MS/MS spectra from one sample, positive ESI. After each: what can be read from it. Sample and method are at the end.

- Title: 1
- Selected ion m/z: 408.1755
1. Ion at 235.1159, int. 13
2. Ion at 234.1126, int. 100 = C13H16NO3+
3. Ion at 204.0662, int. 5 = C11H10NO3+
4. Ion at 192.0650, int. 16 = C10H10NO3+
5. Ion at 178.0503, int. 44 = C9H8NO3+
6. Ion at 166.0508, int. 4
ID: C19H26N3O7+; most likely C19H25N3O7 as [M+H]+. No structure assigned. Class: Carboxylic acids and derivatives. Confidence 0.84. Eluted at 192 s.
Structure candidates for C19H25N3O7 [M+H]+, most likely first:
  CC(C)CC(C(=O)NC(CCC(N)=O)C(=O)O)N1Cc2c(O)cc(O)cc2C1=O (in silico) 0.12
  CCC(C)C(C(=O)NC(CCC(N)=O)C(=O)O)N1Cc2c(O)cc(O)cc2C1=O (in silico) 0.03
  something else 0.85

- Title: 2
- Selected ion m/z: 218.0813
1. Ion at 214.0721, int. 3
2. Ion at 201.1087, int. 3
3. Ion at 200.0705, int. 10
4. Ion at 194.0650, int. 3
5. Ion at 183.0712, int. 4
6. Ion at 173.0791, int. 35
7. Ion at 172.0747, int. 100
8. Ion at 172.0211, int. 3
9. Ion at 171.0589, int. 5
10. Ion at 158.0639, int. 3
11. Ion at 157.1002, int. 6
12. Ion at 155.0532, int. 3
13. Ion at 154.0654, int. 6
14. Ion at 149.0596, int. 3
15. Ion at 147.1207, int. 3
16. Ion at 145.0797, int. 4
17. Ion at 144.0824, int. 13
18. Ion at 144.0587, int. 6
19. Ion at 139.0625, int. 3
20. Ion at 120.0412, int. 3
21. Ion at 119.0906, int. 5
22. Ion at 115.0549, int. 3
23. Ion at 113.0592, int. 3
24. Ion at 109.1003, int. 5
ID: Best ion formula, uncertain: C12H12NO3+. This spectrum alone may not be enough to confirm it. Eluted at 195 s.

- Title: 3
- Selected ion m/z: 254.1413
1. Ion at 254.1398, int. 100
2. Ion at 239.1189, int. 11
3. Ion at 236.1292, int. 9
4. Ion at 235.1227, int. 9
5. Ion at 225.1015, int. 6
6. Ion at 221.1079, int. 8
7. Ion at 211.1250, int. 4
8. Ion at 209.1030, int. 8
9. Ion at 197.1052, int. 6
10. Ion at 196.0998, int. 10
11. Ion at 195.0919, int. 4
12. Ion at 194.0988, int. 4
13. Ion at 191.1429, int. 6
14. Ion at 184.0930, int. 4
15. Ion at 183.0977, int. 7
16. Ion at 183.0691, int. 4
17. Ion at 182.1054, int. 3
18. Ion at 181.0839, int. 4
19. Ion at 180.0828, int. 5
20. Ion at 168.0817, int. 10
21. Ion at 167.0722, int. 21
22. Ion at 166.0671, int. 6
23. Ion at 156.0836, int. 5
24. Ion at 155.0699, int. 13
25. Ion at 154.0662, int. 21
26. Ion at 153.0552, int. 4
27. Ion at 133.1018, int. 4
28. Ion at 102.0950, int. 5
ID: Small ions: 153.0552 C8H9O3+, 133.1018 C10H13+. Formula: undetermined. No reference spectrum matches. Eluted at 197 s.

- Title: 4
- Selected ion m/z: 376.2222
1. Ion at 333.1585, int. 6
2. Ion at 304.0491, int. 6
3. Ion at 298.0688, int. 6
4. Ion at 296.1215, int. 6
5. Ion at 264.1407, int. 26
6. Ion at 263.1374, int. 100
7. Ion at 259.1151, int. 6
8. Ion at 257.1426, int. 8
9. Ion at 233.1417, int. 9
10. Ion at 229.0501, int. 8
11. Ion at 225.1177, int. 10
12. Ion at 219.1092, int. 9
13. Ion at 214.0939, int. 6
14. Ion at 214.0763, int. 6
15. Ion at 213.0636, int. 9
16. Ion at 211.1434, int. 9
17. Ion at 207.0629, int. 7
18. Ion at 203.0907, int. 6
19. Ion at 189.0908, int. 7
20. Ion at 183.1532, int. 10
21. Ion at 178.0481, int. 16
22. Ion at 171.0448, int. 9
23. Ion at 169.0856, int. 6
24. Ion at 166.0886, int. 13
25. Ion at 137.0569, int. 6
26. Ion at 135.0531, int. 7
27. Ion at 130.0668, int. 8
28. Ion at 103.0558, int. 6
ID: Best ion formula, uncertain: C20H30N3O4+. Eluted at 197 s.

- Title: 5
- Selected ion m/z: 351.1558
1. Ion at 349.1613, int. 12
2. Ion at 247.1231, int. 14
3. Ion at 243.1745, int. 8
4. Ion at 234.1091, int. 43
5. Ion at 233.1449, int. 9
6. Ion at 223.1523, int. 10
7. Ion at 220.0584, int. 10
8. Ion at 202.1095, int. 9
9. Ion at 195.1159, int. 15
10. Ion at 192.0655, int. 100 = C10H10NO3+
11. Ion at 189.0950, int. 10
12. Ion at 183.1125, int. 12 = C9H15N2O2+
13. Ion at 179.1046, int. 10
14. Ion at 178.0517, int. 11
15. Ion at 175.0617, int. 9
16. Ion at 171.1245, int. 12
17. Ion at 166.0488, int. 9
18. Ion at 159.1178, int. 10 = C12H15+
19. Ion at 159.0907, int. 31
20. Ion at 147.0847, int. 8
21. Ion at 145.1020, int. 19 = C11H13+
22. Ion at 144.0821, int. 12
23. Ion at 143.0739, int. 8
24. Ion at 135.0811, int. 14 = C9H11O+
25. Ion at 131.0842, int. 10
26. Ion at 120.0766, int. 9
27. Ion at 119.0860, int. 16 = C9H11+
28. Ion at 103.0556, int. 12
ID: Best ion formula, uncertain: C17H23N2O6+. A better scan would help confirm this. Confidence 0.76. Eluted at 198 s.
Structure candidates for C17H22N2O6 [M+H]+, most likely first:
  CC(C)CC(C(=O)NC(C)C(=O)O)N1Cc2c(O)cc(O)cc2C1=O (in silico) 0.11
  something else 0.89

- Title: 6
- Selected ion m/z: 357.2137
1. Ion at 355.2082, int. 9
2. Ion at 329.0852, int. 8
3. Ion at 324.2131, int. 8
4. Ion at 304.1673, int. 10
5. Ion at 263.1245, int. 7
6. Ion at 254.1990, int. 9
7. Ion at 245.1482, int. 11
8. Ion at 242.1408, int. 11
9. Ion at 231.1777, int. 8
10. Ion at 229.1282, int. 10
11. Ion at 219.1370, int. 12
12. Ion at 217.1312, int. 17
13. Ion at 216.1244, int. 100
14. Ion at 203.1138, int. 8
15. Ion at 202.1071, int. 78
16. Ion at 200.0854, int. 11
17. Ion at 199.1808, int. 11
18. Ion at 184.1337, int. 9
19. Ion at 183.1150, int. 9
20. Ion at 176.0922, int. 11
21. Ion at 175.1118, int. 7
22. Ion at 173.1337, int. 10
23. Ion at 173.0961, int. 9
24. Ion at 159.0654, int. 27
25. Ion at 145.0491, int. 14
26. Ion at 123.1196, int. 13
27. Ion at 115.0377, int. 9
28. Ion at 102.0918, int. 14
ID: Small ions: 102.0918 C5H12NO+. Formula: undetermined. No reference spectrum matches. Eluted at 199 s.

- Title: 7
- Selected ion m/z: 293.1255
1. Ion at 293.1251, int. 58 = C16H18N2NaO2+ (precursor)
2. Ion at 237.0590, int. 15
3. Ion at 236.0553, int. 100 = C12H9N2NaO2+•
ID: Likely Quinolactacin A, CCC(C)C1N=C(O)c2c1n(C)c1ccccc1c2=O (C16H18N2O2, [M+Na]+). Confidence 0.74. Eluted at 203 s.
Structure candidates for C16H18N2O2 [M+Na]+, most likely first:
  Quinolactacin A, CCC(C)C1N=C(O)c2c1n(C)c1ccccc1c2=O 0.74
  Quinolactacin E, CC(C)CC1NC(=O)c2c1n(C)c1ccccc1c2=O 0.04
  something else 0.22

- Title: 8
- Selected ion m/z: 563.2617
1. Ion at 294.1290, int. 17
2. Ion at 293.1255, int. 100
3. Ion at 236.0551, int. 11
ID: Best ion formula, uncertain: C32H36N4NaO4+. Confidence 0.52. Eluted at 204 s.

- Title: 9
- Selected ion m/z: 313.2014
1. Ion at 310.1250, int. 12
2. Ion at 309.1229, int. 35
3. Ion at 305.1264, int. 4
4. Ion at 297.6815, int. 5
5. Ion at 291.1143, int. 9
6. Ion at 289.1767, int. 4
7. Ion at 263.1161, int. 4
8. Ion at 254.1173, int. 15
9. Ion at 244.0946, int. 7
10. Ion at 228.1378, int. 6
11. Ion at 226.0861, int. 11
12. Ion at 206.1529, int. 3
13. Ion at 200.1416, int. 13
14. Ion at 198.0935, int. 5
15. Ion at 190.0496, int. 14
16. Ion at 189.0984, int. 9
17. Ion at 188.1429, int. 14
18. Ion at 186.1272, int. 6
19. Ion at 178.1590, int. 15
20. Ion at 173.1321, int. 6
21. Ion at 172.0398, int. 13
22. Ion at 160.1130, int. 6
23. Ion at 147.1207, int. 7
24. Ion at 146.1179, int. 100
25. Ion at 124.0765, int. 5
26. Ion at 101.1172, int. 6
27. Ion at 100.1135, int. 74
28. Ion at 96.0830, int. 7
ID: Small ions: 160.1130 C11H14N+. Formula: undetermined. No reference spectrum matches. Eluted at 206 s.

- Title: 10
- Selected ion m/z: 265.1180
1. Ion at 258.0237, int. 5
2. Ion at 226.1011, int. 3
3. Ion at 206.0865, int. 7
4. Ion at 202.1030, int. 6
5. Ion at 189.0855, int. 5
6. Ion at 188.0717, int. 22 = C11H10NO2+ loss of C2H7NO2
7. Ion at 171.1191, int. 4
8. Ion at 171.0647, int. 3
9. Ion at 170.0593, int. 34
10. Ion at 167.0690, int. 4
11. Ion at 164.0726, int. 11
12. Ion at 161.0778, int. 8
13. Ion at 160.0764, int. 100 = C10H10NO+
14. Ion at 150.0923, int. 4
15. Ion at 146.0585, int. 7
16. Ion at 143.0733, int. 6
17. Ion at 142.0621, int. 4
18. Ion at 135.0637, int. 4
19. Ion at 134.0631, int. 18
20. Ion at 132.0823, int. 5
21. Ion at 131.0806, int. 3
22. Ion at 115.0554, int. 7 = C9H7+
23. Ion at 109.0989, int. 4
24. Ion at 109.0849, int. 4
25. Ion at 108.0824, int. 24
26. Ion at 106.0708, int. 6
27. Ion at 99.0075, int. 7 = C4H3O3+
28. Ion at 95.0668, int. 3
ID: Best ion formula, uncertain: C13H17N2O4+. Confidence 0.63. Eluted at 211 s.

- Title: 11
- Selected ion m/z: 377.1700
1. Ion at 235.1160, int. 12
2. Ion at 234.1118, int. 100 = C13H16NO3+
3. Ion at 192.0664, int. 21 = C10H10NO3+
4. Ion at 179.0531, int. 5
5. Ion at 178.0504, int. 55 = C9H8NO3+
ID: C19H25N2O6+; most likely C19H24N2O6 as [M+H]+. No structure assigned. Class: Carboxylic acids and derivatives. Confidence 0.84. Eluted at 212 s.
Structure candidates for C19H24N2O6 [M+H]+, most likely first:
  CC(C)CC(C(=O)N1CCCC1C(=O)O)N1Cc2c(O)cc(O)cc2C1=O (in silico) 0.18
  something else 0.82

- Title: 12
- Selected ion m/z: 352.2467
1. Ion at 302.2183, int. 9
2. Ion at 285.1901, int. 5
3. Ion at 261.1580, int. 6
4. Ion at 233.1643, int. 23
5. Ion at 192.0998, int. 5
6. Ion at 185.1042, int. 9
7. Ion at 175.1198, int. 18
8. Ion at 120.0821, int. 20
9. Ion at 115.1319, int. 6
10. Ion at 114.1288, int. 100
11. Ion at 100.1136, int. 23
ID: Best ion formula, uncertain: C20H34NO4+. A better scan would help confirm this. Confidence 0.76. Eluted at 214 s.

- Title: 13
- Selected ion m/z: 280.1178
1. Ion at 235.1152, int. 5
2. Ion at 234.1134, int. 30 = C13H16NO3+ loss of CH2O2
3. Ion at 233.1252, int. 4
4. Ion at 193.0670, int. 9
5. Ion at 192.0649, int. 52 = C10H10NO3+ loss of C4H8O2
6. Ion at 179.0511, int. 15
7. Ion at 178.0505, int. 100 = C9H8NO3+
8. Ion at 166.0500, int. 8 = C8H8NO3+
9. Ion at 151.0376, int. 4
ID: Ion formula C14H18NO5+; adduct and structure open. A better scan would help confirm this. Confidence 0.96. Eluted at 215 s.

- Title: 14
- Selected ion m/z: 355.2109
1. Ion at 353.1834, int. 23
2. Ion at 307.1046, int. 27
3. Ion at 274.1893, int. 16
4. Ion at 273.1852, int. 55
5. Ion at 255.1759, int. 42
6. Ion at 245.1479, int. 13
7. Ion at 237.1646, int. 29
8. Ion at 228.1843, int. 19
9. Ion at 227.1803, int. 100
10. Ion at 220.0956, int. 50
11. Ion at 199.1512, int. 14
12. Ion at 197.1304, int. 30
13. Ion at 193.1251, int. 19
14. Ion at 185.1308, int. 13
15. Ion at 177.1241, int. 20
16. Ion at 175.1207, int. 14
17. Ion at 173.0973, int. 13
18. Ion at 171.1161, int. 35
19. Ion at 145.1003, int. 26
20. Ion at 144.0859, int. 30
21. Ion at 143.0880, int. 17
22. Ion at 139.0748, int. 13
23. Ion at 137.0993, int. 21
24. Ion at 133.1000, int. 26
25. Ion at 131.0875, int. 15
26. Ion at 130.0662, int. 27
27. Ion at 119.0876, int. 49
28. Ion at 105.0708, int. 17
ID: C19H31O6+; most likely C19H30O6 as [M+H]+. No structure assigned. Much of the strong signal is not assigned to this ion. Eluted at 216 s.

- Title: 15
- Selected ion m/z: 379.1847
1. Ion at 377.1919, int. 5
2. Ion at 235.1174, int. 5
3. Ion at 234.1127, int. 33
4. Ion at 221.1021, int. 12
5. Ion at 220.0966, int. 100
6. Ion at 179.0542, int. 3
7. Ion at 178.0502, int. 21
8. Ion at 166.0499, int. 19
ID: Candidate ion formulas, none certain: C19H27N2O6+ (81% of fragment height). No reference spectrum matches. Eluted at 216 s.

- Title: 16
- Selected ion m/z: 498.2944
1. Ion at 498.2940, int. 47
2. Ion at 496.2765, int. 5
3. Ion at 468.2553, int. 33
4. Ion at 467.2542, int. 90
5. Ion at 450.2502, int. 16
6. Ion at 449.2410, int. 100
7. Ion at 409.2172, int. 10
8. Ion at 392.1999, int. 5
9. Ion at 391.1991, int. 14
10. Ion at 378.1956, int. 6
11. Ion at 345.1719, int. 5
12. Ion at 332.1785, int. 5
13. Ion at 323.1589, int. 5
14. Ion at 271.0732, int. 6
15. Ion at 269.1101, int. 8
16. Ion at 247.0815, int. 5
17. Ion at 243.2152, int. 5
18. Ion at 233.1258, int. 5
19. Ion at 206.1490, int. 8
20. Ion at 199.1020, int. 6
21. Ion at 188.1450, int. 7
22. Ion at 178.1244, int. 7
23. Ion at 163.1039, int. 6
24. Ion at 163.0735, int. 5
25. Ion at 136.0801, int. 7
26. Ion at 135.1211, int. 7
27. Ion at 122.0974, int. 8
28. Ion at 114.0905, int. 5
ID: Losses from the precursor: CH5N to 467.2542. Small ions: 122.0974 C8H12N+. Formula: undetermined. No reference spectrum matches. Eluted at 216 s.

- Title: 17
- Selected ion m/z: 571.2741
1. Ion at 569.3130, int. 3
2. Ion at 311.1762, int. 4
3. Ion at 310.1802, int. 10 = C20H24NO2+
4. Ion at 299.1789, int. 3
5. Ion at 293.1196, int. 4
6. Ion at 275.0787, int. 3
7. Ion at 263.1079, int. 6 = C18H15O2+
8. Ion at 262.1100, int. 15 = C17H14N2O+•
9. Ion at 235.1154, int. 20
10. Ion at 234.1122, int. 100 = C13H16NO3+
11. Ion at 213.1249, int. 6 = C10H17N2O3+
12. Ion at 192.0677, int. 4
13. Ion at 178.0509, int. 13 = C9H8NO3+
ID: Best ion formula, uncertain: C29H39N4O8+. Confidence 0.68. Eluted at 217 s.

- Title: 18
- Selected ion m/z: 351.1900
1. Ion at 349.2096, int. 4
2. Ion at 331.1817, int. 6
3. Ion at 271.1723, int. 5
4. Ion at 233.1623, int. 6
5. Ion at 231.1025, int. 4 = C14H15O3+
6. Ion at 229.1909, int. 4
7. Ion at 215.1467, int. 5
8. Ion at 211.1457, int. 6 = C11H19N2O2+
9. Ion at 207.1168, int. 6 = C16H15+
10. Ion at 193.1035, int. 10
11. Ion at 192.1022, int. 100 = C11H14NO2+
12. Ion at 183.1173, int. 5 = C14H15+
13. Ion at 178.0508, int. 21 = C9H8NO3+
14. Ion at 177.1239, int. 4 = C7H17N2O3+
15. Ion at 175.0758, int. 5 = C11H11O2+
16. Ion at 171.1224, int. 6
17. Ion at 165.0911, int. 6 = C10H13O2+
18. Ion at 161.0969, int. 5 = C11H13O+
19. Ion at 159.1207, int. 9
20. Ion at 147.1178, int. 5 = C11H15+
21. Ion at 135.0816, int. 9 = C9H11O+
22. Ion at 133.0842, int. 10
23. Ion at 132.0813, int. 53 = C9H10N+
24. Ion at 130.0659, int. 4 = C9H8N+
25. Ion at 120.0819, int. 11 = C8H10N+
26. Ion at 119.0866, int. 5 = C9H11+
27. Ion at 114.1281, int. 13 = C7H16N+
28. Ion at 105.0717, int. 6
ID: C18H27N2O5+; most likely C18H26N2O5 as [M+H]+. No structure assigned. Class: Carboxylic acids and derivatives. Confidence 0.87. Eluted at 218 s.
Structure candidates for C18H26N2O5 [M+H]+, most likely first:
  CC(C)CC(NC(=O)C(Cc1ccccc1)NCCC(=O)O)C(=O)O 0.37
  something else 0.63

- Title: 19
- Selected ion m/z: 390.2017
1. Ion at 373.1735, int. 7
2. Ion at 344.1944, int. 7
3. Ion at 277.1526, int. 13
4. Ion at 277.1107, int. 7
5. Ion at 276.1307, int. 6
6. Ion at 275.0830, int. 11
7. Ion at 261.1234, int. 8 = C14H17N2O3+
8. Ion at 245.1318, int. 6 = C19H17+
9. Ion at 244.1331, int. 27 = C15H18NO2+
10. Ion at 232.1334, int. 8 = C14H18NO2+
11. Ion at 231.1131, int. 15 = C13H15N2O2+
12. Ion at 227.1302, int. 8
13. Ion at 226.1212, int. 44 = C12H18O4+•
14. Ion at 213.1011, int. 9
15. Ion at 211.1458, int. 7
16. Ion at 201.0900, int. 14 = C11H11N3O+•
17. Ion at 189.1263, int. 8
18. Ion at 183.0756, int. 14
19. Ion at 174.0575, int. 7
20. Ion at 156.0645, int. 9
21. Ion at 149.0789, int. 14
22. Ion at 148.0762, int. 100 = C9H10NO+
23. Ion at 147.0808, int. 6 = C10H11O+
24. Ion at 138.0557, int. 37 = C7H8NO2+
25. Ion at 136.0773, int. 18
26. Ion at 130.0640, int. 13
27. Ion at 130.0499, int. 14 = C5H8NO3+
28. Ion at 129.0644, int. 19
ID: C20H28N3O5+; most likely C20H27N3O5 as [M+H]+. No structure assigned. Confidence 0.80. Eluted at 218 s.
Structure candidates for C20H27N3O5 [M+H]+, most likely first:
  Solitumidine D, C=CC(C)(C)C(=O)Nc1ccccc1C(=O)CCNC(=O)CCC(N)C(=O)O 0.31
  something else 0.69

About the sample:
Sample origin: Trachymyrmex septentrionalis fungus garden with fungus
Instrument: maXis
Run details: strain: JKS1884; method: C18 reverse phase, ESI positive, maXis Q-TOF; extract: dichloromethane-methanol 2:1; material: fungus garden
Study: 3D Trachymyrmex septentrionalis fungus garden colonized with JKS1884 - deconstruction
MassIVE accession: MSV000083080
